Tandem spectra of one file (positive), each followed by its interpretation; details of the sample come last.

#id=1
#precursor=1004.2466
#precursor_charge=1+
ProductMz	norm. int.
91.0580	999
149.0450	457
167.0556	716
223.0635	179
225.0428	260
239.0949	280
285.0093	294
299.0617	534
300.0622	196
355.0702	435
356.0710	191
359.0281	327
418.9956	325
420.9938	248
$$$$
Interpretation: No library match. No formula scored well. Low-mass fragments fit 149.0450 C5H9O5+. RT 11.9 min.

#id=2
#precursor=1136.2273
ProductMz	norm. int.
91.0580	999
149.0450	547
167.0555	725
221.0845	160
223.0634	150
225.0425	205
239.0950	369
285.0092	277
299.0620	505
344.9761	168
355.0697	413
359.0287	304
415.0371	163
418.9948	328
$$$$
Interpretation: Reads as siloxane background ion. Confidence 0.95. RT 12.7 min.

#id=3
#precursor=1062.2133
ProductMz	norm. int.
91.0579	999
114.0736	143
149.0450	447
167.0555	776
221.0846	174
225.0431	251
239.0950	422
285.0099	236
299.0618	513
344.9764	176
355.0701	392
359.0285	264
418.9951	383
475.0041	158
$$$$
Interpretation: Reads as siloxane background ion. Confidence 0.95. RT 12.0 min.

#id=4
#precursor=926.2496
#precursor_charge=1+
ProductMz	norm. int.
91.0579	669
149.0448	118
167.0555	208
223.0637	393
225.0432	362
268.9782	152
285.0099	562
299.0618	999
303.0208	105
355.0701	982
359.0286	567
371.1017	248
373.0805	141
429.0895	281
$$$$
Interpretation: Reads as siloxane background ion. Confidence 0.95. RT 12.3 min.

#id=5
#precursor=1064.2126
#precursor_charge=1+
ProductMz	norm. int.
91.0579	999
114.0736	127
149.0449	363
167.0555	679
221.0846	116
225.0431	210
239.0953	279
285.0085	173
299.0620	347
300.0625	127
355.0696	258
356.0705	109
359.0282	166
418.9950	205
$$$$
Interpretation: Reads as siloxane background ion. Confidence 0.95. RT 12.0 min.

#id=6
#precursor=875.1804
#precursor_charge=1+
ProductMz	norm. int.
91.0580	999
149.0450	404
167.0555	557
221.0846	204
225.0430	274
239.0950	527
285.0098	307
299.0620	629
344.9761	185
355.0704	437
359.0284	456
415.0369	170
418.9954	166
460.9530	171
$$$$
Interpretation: Best ion formula, uncertain: C41H40KO19+. RT 11.5 min.

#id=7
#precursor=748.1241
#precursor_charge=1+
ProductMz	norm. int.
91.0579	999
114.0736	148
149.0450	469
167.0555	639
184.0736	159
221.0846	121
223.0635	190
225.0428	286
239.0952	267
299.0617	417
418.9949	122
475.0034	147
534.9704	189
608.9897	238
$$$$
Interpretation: Reads as siloxane background ion. Confidence 0.95. RT 11.9 min.

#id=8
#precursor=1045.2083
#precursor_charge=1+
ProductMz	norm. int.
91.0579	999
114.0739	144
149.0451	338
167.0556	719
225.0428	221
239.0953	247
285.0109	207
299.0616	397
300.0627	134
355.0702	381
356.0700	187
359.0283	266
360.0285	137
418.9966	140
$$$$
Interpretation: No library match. No formula scored well. Low-mass fragments fit 149.0451 C5H9O5+. RT 12.5 min.

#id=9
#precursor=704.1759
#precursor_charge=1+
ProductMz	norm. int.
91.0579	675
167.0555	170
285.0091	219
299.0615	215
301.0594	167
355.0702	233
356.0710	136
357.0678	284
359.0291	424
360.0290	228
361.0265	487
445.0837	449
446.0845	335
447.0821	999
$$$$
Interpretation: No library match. No formula scored well. RT 12.3 min.

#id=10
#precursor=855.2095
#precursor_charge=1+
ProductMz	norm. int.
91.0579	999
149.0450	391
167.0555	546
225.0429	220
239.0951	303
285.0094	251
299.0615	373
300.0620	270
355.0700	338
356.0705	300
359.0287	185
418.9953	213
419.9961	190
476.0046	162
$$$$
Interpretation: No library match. No formula scored well. Low-mass fragments fit 149.0450 C5H9O5+. RT 11.2 min.

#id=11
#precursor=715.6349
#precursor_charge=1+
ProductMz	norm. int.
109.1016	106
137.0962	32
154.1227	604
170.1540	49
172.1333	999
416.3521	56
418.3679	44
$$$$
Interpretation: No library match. Formula candidates: C45H83N2O4+ 0.69. Assuming C45H83N2O4+: fragments: 418.3679 C27H48NO2+, 416.3521 C27H46NO2+, 172.1333 C9H18NO2+, 170.1540 C10H20NO+, 154.1227 C9H16NO+, 109.1016 C8H13+. RT 12.4 min.

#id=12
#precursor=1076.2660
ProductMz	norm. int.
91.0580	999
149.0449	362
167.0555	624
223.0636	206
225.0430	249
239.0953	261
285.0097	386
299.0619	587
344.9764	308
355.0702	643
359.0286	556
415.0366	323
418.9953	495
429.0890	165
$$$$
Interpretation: Reads as siloxane background ion. Confidence 0.95. RT 12.8 min.

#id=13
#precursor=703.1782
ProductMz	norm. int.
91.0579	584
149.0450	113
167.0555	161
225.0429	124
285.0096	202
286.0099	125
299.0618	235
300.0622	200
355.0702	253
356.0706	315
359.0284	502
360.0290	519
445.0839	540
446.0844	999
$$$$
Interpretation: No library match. No formula scored well. Low-mass fragments fit 149.0450 C5H9O5+. RT 12.3 min.

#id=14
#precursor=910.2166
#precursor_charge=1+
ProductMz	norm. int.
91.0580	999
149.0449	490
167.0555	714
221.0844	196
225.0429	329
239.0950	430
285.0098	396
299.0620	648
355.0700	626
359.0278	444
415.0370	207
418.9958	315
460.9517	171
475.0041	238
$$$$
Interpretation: Reads as siloxane background ion. Confidence 0.95. RT 12.0 min.

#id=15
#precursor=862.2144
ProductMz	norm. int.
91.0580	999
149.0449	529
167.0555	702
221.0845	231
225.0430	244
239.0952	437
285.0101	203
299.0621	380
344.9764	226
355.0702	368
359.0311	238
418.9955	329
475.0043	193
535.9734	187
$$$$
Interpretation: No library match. No formula scored well. Low-mass fragments fit 149.0449 C5H9O5+. RT 12.6 min.

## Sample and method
Source given for the study: environmental samples
MS platform: Q Exactive
Study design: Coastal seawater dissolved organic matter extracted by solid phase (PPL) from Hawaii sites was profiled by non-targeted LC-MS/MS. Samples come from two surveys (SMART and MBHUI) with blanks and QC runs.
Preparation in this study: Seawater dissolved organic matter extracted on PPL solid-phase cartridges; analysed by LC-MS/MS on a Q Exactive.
Sample metadata: extract: PPL solid phase extraction; setting: coastal survey (SMART); material: seawater dissolved organic matter (PPL extract)
Project: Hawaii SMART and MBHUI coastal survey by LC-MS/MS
Keywords: DOM, Hawaii, Non-targeted LC-MS/MS
